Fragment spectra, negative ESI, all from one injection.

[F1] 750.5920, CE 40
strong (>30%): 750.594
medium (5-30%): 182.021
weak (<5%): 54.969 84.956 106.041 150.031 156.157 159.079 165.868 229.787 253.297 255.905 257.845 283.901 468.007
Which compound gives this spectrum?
Tentative composition C52H77O3-. What was isolated is the M+1 isotope of that ion. Retention time: 850 s.

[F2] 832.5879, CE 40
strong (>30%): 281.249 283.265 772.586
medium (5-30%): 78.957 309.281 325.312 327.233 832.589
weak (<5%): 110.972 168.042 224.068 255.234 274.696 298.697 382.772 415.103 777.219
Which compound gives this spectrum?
Probably PC 40:6, C48H84NO8P, as [M-H]-. The spectrum may be mixed. Retention time: 800 s.

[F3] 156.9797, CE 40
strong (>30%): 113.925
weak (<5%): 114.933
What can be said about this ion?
Reads as inorganic or metal-containing ion. (p = 0.80). Retention time: 798 s.

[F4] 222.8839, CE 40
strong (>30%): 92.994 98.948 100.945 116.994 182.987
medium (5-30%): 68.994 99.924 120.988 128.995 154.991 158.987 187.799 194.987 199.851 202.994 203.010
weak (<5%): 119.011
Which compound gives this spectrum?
Reads as inorganic or metal-containing ion. (p = 0.80) The spectrum may be mixed. Retention time: 844 s.

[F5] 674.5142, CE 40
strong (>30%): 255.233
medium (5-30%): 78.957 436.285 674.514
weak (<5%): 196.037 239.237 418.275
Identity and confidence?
Ion C37H73NO7P-, likely [M-H]- of C37H74NO7P; structure open. Class: Glycerophospholipids. (p = 0.93). Retention time: 665 s.
Annotated peaks: 255.233 = C16H31O2-; 674.514 = C37H73NO7P- (precursor)

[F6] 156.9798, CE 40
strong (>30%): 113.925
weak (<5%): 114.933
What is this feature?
Reads as inorganic or metal-containing ion. (p = 0.80). Retention time: 548 s.

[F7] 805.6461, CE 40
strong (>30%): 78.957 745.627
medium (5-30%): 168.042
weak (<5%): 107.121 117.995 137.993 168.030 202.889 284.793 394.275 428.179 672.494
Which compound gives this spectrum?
Tentative composition C44H90N2O8P-. Some main peaks are unassigned, so the spectrum may be mixed. Retention time: 777 s.

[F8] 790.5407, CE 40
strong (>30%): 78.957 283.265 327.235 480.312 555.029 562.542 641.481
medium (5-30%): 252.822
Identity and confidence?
Ion formula C45H77NO8P-; adduct and structure open. This scan alone may not settle the call. Retention time: 812 s.

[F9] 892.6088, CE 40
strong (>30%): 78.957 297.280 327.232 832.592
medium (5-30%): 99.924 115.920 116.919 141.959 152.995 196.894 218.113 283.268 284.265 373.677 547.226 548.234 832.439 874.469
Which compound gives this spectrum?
Ion formula C50H87NO10P-; adduct and structure open. This scan alone may not settle the call. Retention time: 583 s.

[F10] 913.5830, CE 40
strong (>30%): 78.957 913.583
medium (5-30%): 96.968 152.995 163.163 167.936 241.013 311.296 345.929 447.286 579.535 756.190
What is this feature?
Ion formula C49H86O13P-; adduct and structure open. Retention time: 574 s.

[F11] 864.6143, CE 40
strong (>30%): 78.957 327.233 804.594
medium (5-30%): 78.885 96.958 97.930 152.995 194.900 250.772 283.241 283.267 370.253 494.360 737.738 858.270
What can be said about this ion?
Ion formula C49H87NO9P-; adduct and structure open. This scan alone may not settle the call. Retention time: 619 s.

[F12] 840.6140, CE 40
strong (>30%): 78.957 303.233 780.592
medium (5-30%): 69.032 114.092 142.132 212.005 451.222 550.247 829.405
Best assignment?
Tentative composition C47H87NO9P-. Class: Glycerophospholipids. (p = 0.86). Retention time: 678 s.
Annotated peaks: 114.092 = C6H12NO-; 303.233 = C20H31O2-; 780.592 = C45H83NO7P- (C2H4O2 lost)

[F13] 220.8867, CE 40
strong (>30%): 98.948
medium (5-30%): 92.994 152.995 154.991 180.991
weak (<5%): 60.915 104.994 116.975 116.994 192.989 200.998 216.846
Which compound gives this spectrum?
Reads as inorganic or metal-containing ion. (p = 0.80) The spectrum may be mixed. Retention time: 619 s.

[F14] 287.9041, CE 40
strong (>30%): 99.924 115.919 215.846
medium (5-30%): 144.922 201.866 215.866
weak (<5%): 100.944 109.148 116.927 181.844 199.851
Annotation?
Reads as inorganic or metal-containing ion. (p = 0.80). Retention time: 671 s.

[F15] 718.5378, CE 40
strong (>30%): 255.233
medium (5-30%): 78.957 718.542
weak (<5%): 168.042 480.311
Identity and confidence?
Probably PE 34:0, C39H78NO8P, as [M-H]-. (p = 0.89). Retention time: 531 s.
Annotated peaks: 255.233 = C16H31O2-; 718.542 = C39H77NO8P- (precursor)

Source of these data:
Organism: Mus musculus
MS platform: Thermo Q Exactive Plus Orbitrap
Preparation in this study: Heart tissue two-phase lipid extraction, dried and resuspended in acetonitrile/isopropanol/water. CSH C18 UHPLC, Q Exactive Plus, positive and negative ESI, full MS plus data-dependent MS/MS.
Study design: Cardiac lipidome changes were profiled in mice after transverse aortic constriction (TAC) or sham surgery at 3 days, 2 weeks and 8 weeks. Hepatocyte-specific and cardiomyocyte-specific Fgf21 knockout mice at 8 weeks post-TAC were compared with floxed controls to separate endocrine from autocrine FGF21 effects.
Sample metadata: material: heart; method: negative ion mode, reversed phase C18; treatment: transverse aortic constriction; time: 3 days post-surgery; genotype: Fgf21 floxed control (wild type)
Project: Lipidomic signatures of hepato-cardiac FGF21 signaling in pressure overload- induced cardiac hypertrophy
